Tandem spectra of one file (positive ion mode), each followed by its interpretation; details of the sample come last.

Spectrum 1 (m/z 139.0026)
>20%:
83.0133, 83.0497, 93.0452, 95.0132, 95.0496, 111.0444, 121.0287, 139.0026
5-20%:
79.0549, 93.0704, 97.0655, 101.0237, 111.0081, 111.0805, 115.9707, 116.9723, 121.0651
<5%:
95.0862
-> Ion formula probably C6H3O4+. Some main peaks are unassigned, so the spectrum may be mixed. Observed at 5.5 min.

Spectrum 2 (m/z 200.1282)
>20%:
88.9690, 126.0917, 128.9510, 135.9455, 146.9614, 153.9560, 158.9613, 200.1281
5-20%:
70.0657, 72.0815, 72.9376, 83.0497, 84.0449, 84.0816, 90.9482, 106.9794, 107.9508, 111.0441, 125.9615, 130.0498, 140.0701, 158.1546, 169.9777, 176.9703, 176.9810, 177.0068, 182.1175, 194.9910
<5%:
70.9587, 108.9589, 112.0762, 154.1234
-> Ion formula C10H18NO3+; adduct and structure open. This scan alone may not settle the call. Some main peaks are unassigned, so the spectrum may be mixed. Observed at 5.8 min.

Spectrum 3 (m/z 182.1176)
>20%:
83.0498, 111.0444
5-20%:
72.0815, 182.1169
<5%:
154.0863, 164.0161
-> Likely formula C10H15NO2 ([M+H]+, ion C10H16NO2+). Observed at 5.5 min.
Possible structures for C10H15NO2 [M+H]+ (probability): 5-(1-Pyrrolidinylmethyl)-2-furanmethanol, OCc1ccc(CN2CCCC2)o1 0.09 | [5-[(but-3-enylamino)methyl]furan-2-yl]methanol, C=CCCNCc1ccc(CO)o1 0.09 | not listed 0.82
Peak formulas, by exact mass: 72.0815 C4H10N+ | 83.0498 C5H7O+ | 111.0444 C6H7O2+ | 154.0863 C8H12NO2+ | 182.1169 C10H16NO2+ (precursor)

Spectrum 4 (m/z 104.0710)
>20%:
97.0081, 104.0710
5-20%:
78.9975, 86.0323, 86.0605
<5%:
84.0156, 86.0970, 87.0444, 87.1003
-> Likely formula C4H9NO2 ([M+H]+, ion C4H10NO2+). Observed at 4.1 min.

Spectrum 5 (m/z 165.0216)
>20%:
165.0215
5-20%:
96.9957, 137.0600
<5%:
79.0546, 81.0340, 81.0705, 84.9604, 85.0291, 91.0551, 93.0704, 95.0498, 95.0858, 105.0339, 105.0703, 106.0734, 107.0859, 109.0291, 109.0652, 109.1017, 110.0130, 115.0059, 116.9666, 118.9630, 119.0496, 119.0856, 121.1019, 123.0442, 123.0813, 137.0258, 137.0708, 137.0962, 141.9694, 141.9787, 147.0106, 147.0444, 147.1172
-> Neutral losses: H2O to 147.0106. Low-mass fragments fit 85.0291 C4H5O2+. Formula: undetermined. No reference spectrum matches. Observed at 5.8 min.

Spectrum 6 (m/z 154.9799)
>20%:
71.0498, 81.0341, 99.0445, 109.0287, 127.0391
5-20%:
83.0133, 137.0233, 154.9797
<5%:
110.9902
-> Low-mass fragments fit 83.0133 C4H3O2+. Formula: undetermined. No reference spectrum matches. Observed at 4.0 min.

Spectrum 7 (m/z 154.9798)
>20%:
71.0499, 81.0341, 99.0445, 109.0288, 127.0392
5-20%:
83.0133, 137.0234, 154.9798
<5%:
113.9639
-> Low-mass fragments fit 83.0133 C4H3O2+. Formula: undetermined. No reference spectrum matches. Observed at 4.8 min.

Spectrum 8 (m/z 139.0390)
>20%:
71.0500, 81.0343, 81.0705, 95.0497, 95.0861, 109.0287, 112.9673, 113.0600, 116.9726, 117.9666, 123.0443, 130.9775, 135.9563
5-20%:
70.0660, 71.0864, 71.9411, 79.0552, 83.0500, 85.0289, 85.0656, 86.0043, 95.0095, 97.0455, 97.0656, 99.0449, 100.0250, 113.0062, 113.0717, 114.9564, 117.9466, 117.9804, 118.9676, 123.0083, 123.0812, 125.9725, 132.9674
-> Neutral losses: CH2O to 109.0287, CO2 to 95.0497. Low-mass fragments fit 123.0443 C7H7O2+, 109.0287 C6H5O2+, 99.0449 C5H7O2+, 95.0497 C6H7O+, 85.0289 C4H5O2+, 83.0500 C5H7O+, 81.0343 C5H5O+, 71.0500 C4H7O+. Formula: undetermined. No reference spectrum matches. Observed at 4.0 min.

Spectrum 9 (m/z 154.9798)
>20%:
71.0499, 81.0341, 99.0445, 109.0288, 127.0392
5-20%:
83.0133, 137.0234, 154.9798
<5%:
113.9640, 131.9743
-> Low-mass fragments fit 83.0133 C4H3O2+. Formula: undetermined. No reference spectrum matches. Observed at 5.6 min.

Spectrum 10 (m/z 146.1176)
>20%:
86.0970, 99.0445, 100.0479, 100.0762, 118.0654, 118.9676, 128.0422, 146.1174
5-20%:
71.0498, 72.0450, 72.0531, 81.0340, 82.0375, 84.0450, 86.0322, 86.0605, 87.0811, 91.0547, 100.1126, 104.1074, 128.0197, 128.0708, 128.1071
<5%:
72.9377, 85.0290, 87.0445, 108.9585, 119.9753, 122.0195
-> Ion formula C7H16NO2+; adduct and structure open. Observed at 4.7 min.

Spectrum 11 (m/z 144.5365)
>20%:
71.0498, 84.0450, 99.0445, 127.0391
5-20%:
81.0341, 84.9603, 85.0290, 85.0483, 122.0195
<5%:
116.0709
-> Formula: undetermined. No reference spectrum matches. Observed at 6.0 min.

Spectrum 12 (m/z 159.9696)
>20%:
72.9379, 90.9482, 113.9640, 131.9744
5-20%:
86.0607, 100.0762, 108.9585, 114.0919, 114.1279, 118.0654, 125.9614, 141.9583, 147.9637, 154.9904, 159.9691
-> Likely inorganic or metal-containing ion. Observed at 6.0 min.

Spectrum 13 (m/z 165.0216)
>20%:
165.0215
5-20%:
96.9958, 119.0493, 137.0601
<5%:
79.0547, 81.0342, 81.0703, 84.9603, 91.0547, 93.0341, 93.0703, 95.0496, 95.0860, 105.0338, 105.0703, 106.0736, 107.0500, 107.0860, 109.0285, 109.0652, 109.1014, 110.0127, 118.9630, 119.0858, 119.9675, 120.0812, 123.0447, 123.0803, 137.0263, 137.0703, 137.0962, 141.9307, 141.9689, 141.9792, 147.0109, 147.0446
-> Neutral losses: H2O to 147.0109, CO to 137.0263. Formula: undetermined. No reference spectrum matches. Observed at 4.5 min.

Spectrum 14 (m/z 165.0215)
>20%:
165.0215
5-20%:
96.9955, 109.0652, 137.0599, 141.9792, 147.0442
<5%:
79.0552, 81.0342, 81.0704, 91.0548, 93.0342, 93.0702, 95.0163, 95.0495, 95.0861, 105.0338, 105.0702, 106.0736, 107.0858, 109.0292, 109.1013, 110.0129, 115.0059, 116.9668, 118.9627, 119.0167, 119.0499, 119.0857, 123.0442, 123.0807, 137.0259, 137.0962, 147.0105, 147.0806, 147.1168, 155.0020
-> Neutral losses: CO to 137.0259. Formula: undetermined. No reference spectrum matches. Observed at 5.1 min.

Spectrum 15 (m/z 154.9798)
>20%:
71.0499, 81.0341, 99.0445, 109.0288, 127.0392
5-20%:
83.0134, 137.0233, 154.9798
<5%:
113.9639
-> Low-mass fragments fit 83.0134 C4H3O2+. Formula: undetermined. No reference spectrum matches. Observed at 6.0 min.

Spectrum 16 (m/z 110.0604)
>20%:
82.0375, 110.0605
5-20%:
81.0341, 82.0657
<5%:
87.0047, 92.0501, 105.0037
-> Likely formula C6H7NO ([M+H]+, ion C6H8NO+). Observed at 4.0 min.

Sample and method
Acquired on: Q Exactive
This injection: run type: blank
Project: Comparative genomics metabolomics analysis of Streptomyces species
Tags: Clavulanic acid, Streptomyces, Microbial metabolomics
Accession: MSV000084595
